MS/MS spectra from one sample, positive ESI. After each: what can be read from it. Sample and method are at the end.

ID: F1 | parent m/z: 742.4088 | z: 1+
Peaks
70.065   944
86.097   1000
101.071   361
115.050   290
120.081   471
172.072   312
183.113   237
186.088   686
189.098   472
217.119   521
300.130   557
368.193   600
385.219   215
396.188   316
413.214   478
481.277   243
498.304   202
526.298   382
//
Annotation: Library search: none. No formula scored well. Fragments with one fitting formula: 172.072 C6H10N3O3+, 120.081 C8H10N+, 115.050 C4H7N2O2+, 101.071 C4H9N2O+, 86.097 C5H12N+, 70.065 C4H8N+. Often a marker: 120.081 (phenylalanine immonium), 86.097 (leucine or isoleucine immonium), 70.065 (proline immonium); isomers are possible. It comes off at 2.7 min.

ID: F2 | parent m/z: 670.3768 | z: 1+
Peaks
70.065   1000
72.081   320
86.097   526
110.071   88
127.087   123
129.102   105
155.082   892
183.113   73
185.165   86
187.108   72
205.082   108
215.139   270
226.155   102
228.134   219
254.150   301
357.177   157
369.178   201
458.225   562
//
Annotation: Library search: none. No formula scored well. Fragments with one fitting formula: 155.082 C7H11N2O2+, 127.087 C6H11N2O+, 110.071 C5H8N3+, 86.097 C5H12N+, 72.081 C4H10N+, 70.065 C4H8N+. Often a marker: 86.097 (leucine or isoleucine immonium), 70.065 (proline immonium); isomers are possible. It comes off at 2.7 min.

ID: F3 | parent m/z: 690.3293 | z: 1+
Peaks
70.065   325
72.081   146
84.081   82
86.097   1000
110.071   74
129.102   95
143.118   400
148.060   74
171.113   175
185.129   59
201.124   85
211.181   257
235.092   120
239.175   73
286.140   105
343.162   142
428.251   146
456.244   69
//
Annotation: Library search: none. No formula scored well. Fragments with one fitting formula: 143.118 C7H15N2O+, 110.071 C5H8N3+, 86.097 C5H12N+, 84.081 C5H10N+, 72.081 C4H10N+, 70.065 C4H8N+. Often a marker: 86.097 (leucine or isoleucine immonium), 70.065 (proline immonium); isomers are possible. It comes off at 2.6 min.

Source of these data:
Organism: Mus musculus
MS platform: Q Exactive
Method: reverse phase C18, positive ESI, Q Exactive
Extract: methanol-water (1:1)
Material: duodenum
Study: ABX 3D Mouse Plates 1-16
